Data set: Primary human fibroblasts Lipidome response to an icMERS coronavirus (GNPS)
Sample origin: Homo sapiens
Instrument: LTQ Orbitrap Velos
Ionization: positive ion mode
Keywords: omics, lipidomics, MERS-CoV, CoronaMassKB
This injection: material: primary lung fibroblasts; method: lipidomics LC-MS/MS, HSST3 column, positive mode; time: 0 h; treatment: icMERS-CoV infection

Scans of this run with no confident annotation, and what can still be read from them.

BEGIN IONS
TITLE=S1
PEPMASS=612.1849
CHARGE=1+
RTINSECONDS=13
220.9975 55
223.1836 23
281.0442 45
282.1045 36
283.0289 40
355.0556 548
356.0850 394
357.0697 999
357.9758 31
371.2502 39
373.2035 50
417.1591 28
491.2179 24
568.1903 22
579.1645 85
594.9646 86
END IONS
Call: Likely siloxane background ion. This scan alone may not settle the call. Confidence 0.93.

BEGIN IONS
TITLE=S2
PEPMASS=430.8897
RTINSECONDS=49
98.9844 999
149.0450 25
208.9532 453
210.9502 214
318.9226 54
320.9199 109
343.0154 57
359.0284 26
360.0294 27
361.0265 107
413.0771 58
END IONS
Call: Likely inorganic or metal-containing ion. Confidence 0.80.

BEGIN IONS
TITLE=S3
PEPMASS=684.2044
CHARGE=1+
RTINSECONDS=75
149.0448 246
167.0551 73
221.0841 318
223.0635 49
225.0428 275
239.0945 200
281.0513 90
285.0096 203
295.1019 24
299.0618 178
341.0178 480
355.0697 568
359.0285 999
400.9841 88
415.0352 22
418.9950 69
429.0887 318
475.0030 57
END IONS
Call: Likely siloxane background ion. Confidence 0.95.

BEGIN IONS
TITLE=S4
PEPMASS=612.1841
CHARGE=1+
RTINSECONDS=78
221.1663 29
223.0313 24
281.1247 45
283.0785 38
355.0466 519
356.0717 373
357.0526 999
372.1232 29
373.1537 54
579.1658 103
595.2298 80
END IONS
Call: Likely siloxane background ion. This scan alone may not settle the call. Confidence 0.93.

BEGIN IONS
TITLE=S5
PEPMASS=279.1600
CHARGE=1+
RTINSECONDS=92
111.0443 163 C6H7O2+
123.0805 175 C8H11O+
149.0235 732 C8H5O3+
248.2737 137
252.9250 215
261.1475 254 C16H21O3+ loss of H2O
261.1847 242
261.2216 255
261.8717 126
269.9823 122
279.1561 999
END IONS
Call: Ion C16H23O4+, likely [M+H]+ of C16H22O4; structure open. Likely class: Benzene and substituted derivatives. Confidence 0.77.
Ranked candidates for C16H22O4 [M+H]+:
Octyl hydrogen phthalate, CCCCCCCCOC(=O)c1ccccc1C(=O)O (0.13)
Diisobutyl phthalate, CC(C)COC(=O)c1ccccc1C(=O)OCC(C)C (0.03)
something else (0.84)

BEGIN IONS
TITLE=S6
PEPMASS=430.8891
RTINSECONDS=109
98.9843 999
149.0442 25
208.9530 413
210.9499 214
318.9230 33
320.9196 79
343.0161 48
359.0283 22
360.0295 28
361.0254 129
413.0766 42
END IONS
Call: Likely inorganic or metal-containing ion. Confidence 0.80.

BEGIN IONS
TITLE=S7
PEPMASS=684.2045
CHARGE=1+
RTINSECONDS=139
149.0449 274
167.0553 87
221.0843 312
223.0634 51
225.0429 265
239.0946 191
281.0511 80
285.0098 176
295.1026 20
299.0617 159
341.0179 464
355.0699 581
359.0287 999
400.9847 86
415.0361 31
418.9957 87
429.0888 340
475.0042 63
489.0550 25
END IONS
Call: Likely siloxane background ion. Confidence 0.95.

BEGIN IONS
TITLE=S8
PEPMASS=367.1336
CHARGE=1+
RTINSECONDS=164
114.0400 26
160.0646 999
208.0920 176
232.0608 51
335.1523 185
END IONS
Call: Ion formula C17H23N2O5S+; adduct and structure open. This scan alone may not settle the call.

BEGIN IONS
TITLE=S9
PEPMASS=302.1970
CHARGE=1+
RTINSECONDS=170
97.0649 22 C6H9O+
99.0442 32 C5H7O2+
102.0915 352 C5H12NO+
113.0598 14
123.0806 10
123.1170 117 C9H15+
127.0754 9
128.1069 12
137.0963 8
157.0861 16 C8H13O3+
162.0761 21 C6H12NO4+
184.1696 15 C11H22NO+
202.1072 70 C9H16NO4+
239.1645 12
241.1454 8
243.9838 12
256.1742 7
267.1595 11
285.1689 8
302.1964 999 C15H28NO5+ precursor
END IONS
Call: Ion formula C15H28NO5+; adduct and structure open. This scan alone may not settle the call. Confidence 0.97.

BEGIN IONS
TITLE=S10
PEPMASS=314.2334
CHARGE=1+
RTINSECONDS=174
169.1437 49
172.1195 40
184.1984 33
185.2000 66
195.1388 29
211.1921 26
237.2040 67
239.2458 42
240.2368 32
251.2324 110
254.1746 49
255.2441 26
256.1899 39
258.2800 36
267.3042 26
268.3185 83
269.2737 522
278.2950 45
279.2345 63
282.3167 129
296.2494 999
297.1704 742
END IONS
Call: Ion formula probably C17H32NO4+. This scan alone may not settle the call. Much of the strong signal is not assigned to this ion.

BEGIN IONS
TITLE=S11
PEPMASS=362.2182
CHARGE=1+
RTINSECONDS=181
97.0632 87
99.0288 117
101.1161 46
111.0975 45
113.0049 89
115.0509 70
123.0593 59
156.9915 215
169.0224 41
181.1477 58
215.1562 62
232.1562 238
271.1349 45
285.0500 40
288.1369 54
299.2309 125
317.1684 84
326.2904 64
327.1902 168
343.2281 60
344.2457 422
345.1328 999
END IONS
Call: Ion formula C17H32NO7+; adduct and structure open. This scan alone may not settle the call. Much of the strong signal is not assigned to this ion.

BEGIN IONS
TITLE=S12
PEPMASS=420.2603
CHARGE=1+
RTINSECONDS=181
97.0649 999 C6H9O+
99.0442 771 C5H7O2+
101.0598 433 C5H9O2+
109.0648 462 C7H9O+
109.1016 187 C8H13+
111.0441 248 C6H7O2+
111.0808 297 C7H11O+
113.0597 751 C6H9O2+
115.0755 680 C6H11O2+
121.0647 443 C8H9O+
123.0804 662 C8H11O+
125.0595 314 C7H9O2+
131.0705 248 C6H11O3+
137.0963 185 C9H13O+
139.0751 166 C8H11O2+
153.0214 472
165.0901 177
169.0861 289 C9H13O3+
240.1021 163
325.0413 258
402.2471 185 C20H36NO7+ loss of H2O
403.2950 768
END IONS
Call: Ion formula probably C20H38NO8+. Confidence 0.86.
Ranked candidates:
Botcinolide, CCCCC(O)C=CC(=O)OC1C(C)OC(=O)C(C)C(O)C(C)(O)C(O)C1C as [M+NH4]+ (0.14)
CCCCCCCCCCC12OCC(O)(C(O)CCCO[N+](=O)[O-])C1OCC2O as [M+H]+ (0.03)
something else (0.83)

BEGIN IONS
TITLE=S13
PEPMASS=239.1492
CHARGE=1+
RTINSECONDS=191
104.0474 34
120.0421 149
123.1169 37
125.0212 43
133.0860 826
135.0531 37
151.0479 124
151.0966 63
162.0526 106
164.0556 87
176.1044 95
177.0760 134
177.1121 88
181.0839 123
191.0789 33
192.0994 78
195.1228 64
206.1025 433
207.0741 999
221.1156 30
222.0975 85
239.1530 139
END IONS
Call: Ion formula probably C10H23O6+. This scan alone may not settle the call.

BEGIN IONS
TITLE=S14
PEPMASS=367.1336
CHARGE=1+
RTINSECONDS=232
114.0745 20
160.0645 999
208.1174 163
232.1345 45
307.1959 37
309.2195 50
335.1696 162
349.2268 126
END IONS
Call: Ion formula C17H23N2O5S+; adduct and structure open. This scan alone may not settle the call.

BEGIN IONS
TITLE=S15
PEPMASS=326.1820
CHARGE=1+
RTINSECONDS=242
133.0498 193 C5H9O4+
133.0860 999 C6H13O3+
177.0758 59 C7H13O5+
177.1122 124 C8H17O4+
221.1020 340 C9H17O6+
221.1387 84 C10H21O5+
309.1546 205 C13H25O8+ loss of NH3
326.1823 286 C13H28NO8+ precursor
END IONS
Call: [M+NH4]+ of C13H24O8; best candidate, uncertain: 1,3,6,9,12,15,18-heptaoxacycloicosan-2-one, O=C1OCCOCCOCCOCCOCCOCCO1. Confidence 0.70.
Ranked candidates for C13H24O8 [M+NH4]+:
1,3,6,9,12,15,18-heptaoxacycloicosan-2-one, O=C1OCCOCCOCCOCCOCCOCCO1 (0.70)
1,4,7,10,13,16-hexaoxacyclooctadecane-2-carboxylic acid, O=C(O)C1COCCOCCOCCOCCOCCO1 (0.05)
something else (0.25)
